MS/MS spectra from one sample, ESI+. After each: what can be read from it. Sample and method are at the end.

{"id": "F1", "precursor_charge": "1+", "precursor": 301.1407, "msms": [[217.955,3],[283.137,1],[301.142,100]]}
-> The ion is C16H22NaO4+. This ion alone may not settle the call. RT = 0.0 min Energy setting: 30.

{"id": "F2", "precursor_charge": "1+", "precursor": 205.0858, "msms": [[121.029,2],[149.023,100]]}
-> The ion is C12H13O3+. Confidence 0.99. RT = 0.0 min Energy setting: 30.
Fragment ions: 149.023 = C8H5O3+ (loss of C4H8)

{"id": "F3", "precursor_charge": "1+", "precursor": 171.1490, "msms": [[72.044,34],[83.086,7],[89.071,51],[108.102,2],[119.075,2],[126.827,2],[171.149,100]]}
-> Ion C9H19N2O+, likely [M+H]+ of C9H18N2O; structure open. Confidence 0.90. RT = 0.0 min Energy setting: 30.
Fragment ions: 171.149 = C9H19N2O+ (precursor); 89.071 = C3H9N2O+ (loss of C6H10); 83.086 = C6H11+ (loss of C3H8N2O); 72.044 = C3H6NO+ (loss of C6H13N)
Ranked candidates for C9H18N2O [M+H]+: 3-Cyclohexyl-1,1-dimethylurea, CN(C)C(=O)NC1CCCCC1 (0.23); not listed (0.77)

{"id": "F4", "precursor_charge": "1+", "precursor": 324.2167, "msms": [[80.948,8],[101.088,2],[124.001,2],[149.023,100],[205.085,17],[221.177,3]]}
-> Ion C18H30NO4+, likely [M+NH4]+ of C18H26O4; structure open. Likely class: Benzene and substituted derivatives. Confidence 0.98. RT = 0.1 min Energy setting: 30.
Fragment ions: 149.023 = C8H5O3+
Ranked candidates for C18H26O4 [M+NH4]+: 1-O-butyl 2-O-hexyl benzene-1,2-dicarboxylate, CCCCCCOC(=O)c1ccccc1C(=O)OCCCC (0.12); not listed (0.88)

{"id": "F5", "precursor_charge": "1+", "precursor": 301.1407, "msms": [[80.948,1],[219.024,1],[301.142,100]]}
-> The ion is C16H22NaO4+. This ion alone may not settle the call. RT = 0.1 min Energy setting: 30.

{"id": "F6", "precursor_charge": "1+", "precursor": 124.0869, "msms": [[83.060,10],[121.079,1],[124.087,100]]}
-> The ion is C6H10N3+. A better scan would help confirm this. Confidence 0.98. RT = 0.1 min Energy setting: 30.
Fragment ions: 124.087 = C6H10N3+ (precursor); 83.060 = C4H7N2+ (loss of C2H3N)

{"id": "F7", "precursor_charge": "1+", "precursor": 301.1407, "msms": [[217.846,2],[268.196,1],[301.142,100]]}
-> The ion is C16H22NaO4+. This ion alone may not settle the call. RT = 0.2 min Energy setting: 30.

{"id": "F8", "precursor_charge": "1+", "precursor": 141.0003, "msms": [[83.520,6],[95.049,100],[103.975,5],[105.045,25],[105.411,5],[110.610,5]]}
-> The ion is C6H5O2S+. A better scan would help confirm this. Much of the strong signal is not assigned to this ion. RT = 0.2 min Energy setting: 30.

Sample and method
Species: Homo sapiens
Instrument: Thermo Q Exactive HF hybrid Orbitrap
Material: iPSC-derived cardiomyocytes
Mass range: lowmz
Genotype: HADHA knockout
Treatment: fatty acid supplementation
Time: 6 days
Method: reversed phase C18, positive mode
Study: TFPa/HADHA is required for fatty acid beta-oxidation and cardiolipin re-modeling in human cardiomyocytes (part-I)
